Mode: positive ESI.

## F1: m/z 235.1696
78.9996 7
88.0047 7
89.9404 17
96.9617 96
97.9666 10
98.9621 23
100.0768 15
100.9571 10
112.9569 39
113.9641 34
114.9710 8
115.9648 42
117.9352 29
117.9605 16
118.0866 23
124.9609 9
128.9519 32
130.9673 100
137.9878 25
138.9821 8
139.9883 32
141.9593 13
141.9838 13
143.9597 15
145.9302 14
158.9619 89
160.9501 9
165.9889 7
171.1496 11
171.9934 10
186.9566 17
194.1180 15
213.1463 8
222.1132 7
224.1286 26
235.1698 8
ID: Ion formula C15H23O2+; adduct and structure open. A better scan would help confirm this. Some main peaks are unassigned, so the spectrum may be mixed.

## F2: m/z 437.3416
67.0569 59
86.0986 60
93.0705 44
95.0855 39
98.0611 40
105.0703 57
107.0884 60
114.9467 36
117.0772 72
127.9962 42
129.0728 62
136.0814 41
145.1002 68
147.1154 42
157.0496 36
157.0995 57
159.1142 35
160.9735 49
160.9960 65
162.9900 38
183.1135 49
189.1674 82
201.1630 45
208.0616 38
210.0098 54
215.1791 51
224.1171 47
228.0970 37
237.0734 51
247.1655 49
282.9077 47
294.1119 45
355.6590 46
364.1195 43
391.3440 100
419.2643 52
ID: Tentative composition C30H45O2+. Some main peaks are unassigned, so the spectrum may be mixed.

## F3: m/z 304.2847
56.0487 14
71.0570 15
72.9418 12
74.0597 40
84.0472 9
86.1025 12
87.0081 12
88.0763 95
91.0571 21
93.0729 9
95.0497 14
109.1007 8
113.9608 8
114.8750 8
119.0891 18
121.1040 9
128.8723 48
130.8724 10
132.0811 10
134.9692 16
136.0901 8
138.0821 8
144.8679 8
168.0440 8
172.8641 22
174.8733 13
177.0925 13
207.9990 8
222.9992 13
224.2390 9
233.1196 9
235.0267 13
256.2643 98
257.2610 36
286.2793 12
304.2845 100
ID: Ion C17H38NO3+, likely [M+H]+ of C17H37NO3; structure open.

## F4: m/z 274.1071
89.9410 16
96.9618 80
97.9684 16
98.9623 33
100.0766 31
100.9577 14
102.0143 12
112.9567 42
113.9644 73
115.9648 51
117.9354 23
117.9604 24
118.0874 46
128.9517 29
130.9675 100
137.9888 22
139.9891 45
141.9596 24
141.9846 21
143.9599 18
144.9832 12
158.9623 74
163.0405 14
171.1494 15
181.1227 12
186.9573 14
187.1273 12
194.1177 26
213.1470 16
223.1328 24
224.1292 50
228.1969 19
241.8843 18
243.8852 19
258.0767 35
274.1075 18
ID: Tentative composition C15H16NO4+. A better scan would help confirm this. Some main peaks are unassigned, so the spectrum may be mixed.

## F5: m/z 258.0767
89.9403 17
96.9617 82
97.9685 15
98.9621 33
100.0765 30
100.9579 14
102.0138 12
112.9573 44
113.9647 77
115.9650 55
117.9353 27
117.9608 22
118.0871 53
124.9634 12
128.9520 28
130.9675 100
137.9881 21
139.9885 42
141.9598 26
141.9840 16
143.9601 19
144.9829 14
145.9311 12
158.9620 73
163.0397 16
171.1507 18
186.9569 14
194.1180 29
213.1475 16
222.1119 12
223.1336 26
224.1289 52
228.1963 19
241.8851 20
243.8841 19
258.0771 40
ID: Tentative composition C14H12NO4+. A better scan would help confirm this. Some main peaks are unassigned, so the spectrum may be mixed.

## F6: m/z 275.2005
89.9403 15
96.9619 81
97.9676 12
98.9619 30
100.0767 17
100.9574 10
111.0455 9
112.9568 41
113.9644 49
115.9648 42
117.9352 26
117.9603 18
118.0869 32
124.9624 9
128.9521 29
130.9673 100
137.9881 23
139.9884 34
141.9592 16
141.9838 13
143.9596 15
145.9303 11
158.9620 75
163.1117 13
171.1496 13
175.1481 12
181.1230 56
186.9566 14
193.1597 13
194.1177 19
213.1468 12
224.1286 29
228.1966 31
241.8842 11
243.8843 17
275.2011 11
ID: Tentative composition C18H27O2+. Some main peaks are unassigned, so the spectrum may be mixed.

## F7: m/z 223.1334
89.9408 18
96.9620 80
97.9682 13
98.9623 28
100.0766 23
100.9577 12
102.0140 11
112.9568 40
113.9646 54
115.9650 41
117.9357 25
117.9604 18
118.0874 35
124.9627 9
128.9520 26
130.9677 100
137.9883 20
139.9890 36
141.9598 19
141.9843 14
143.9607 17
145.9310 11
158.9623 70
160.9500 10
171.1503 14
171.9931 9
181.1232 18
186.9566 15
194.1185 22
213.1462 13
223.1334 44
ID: Ion formula C13H19O3+; adduct and structure open. A better scan would help confirm this. Some main peaks are unassigned, so the spectrum may be mixed.

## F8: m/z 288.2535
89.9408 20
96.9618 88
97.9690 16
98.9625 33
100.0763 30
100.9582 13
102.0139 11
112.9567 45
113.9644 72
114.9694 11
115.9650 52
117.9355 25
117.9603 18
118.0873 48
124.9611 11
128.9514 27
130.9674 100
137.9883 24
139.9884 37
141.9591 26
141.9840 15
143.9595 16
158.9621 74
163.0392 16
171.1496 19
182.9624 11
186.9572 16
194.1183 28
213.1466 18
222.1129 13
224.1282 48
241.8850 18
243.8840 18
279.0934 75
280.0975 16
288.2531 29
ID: Tentative composition C16H34NO3+. Some main peaks are unassigned, so the spectrum may be mixed.

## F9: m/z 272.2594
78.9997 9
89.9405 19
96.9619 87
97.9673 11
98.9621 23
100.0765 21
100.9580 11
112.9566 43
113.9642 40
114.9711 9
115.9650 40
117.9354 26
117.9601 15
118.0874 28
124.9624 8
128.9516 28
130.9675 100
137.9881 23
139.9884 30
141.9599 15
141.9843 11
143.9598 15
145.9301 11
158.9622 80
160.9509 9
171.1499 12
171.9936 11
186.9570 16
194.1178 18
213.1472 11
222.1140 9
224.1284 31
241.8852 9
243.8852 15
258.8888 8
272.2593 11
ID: Tentative composition C16H34NO2+. Some main peaks are unassigned, so the spectrum may be mixed.

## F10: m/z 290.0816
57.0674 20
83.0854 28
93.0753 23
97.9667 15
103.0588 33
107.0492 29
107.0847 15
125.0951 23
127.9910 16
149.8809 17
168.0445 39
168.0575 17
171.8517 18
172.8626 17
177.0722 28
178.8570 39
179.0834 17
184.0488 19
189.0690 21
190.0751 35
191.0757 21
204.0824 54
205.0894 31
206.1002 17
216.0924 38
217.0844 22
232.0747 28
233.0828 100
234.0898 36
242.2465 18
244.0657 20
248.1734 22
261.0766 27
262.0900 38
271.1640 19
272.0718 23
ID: Mass differences fit H2O to 272.0718, C3H2O3 to 204.0824. Fragments with one fitting formula: 83.0854 C6H11+.

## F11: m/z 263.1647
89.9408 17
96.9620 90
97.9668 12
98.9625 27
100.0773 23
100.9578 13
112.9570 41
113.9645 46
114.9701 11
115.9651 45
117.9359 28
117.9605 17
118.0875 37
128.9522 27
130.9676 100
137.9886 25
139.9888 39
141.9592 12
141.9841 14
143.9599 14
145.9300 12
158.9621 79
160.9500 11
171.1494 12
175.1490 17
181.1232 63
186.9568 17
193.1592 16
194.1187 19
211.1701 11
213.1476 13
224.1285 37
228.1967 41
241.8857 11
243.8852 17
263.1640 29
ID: Tentative composition C16H23O3+. A better scan would help confirm this. Some main peaks are unassigned, so the spectrum may be mixed.

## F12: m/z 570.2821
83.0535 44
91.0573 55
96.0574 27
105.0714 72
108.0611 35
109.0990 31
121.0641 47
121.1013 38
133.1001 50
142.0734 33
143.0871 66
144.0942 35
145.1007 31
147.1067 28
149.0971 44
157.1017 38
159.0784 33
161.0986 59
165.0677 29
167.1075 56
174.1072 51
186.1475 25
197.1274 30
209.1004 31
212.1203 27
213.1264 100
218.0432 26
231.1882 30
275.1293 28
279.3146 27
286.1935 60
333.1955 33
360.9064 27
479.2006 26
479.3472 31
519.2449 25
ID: Fragments with one fitting formula: 157.1017 C12H13+, 143.0871 C11H11+, 121.1013 C9H13+, 105.0714 C8H9+.

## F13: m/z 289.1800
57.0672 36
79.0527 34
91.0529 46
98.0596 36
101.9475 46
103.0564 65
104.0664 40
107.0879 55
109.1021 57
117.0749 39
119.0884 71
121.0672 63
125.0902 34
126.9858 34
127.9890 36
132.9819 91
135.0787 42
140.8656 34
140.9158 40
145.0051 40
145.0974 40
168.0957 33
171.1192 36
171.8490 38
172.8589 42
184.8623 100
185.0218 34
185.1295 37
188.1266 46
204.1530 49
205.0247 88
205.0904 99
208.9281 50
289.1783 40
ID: Tentative composition C18H25O3+. Some main peaks are unassigned, so the spectrum may be mixed.

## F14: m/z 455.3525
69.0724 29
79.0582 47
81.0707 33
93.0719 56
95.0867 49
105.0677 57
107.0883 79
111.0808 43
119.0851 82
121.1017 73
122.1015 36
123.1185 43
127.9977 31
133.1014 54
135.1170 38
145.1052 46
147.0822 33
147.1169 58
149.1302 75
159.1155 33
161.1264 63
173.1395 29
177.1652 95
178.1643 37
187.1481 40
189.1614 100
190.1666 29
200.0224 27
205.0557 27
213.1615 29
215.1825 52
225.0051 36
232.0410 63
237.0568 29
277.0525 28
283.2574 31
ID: Ion formula C30H47O3+; adduct and structure open. Some main peaks are unassigned, so the spectrum may be mixed.

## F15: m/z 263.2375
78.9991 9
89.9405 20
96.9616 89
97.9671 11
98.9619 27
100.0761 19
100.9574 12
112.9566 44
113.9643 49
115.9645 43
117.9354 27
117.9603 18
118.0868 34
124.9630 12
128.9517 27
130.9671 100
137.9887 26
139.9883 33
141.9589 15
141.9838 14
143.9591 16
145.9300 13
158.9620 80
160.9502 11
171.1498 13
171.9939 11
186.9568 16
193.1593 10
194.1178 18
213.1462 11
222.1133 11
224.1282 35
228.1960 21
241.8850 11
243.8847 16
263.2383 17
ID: Ion formula C18H31O+; adduct and structure open. A better scan would help confirm this. Some main peaks are unassigned, so the spectrum may be mixed.

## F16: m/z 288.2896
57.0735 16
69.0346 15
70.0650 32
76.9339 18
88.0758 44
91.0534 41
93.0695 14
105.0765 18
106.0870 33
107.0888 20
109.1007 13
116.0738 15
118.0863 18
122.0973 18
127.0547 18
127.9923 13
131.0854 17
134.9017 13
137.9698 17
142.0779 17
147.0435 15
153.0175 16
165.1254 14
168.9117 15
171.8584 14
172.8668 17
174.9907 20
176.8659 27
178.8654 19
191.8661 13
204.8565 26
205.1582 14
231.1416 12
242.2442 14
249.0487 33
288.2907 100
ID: Tentative composition C17H38NO2+. Some main peaks are unassigned, so the spectrum may be mixed.
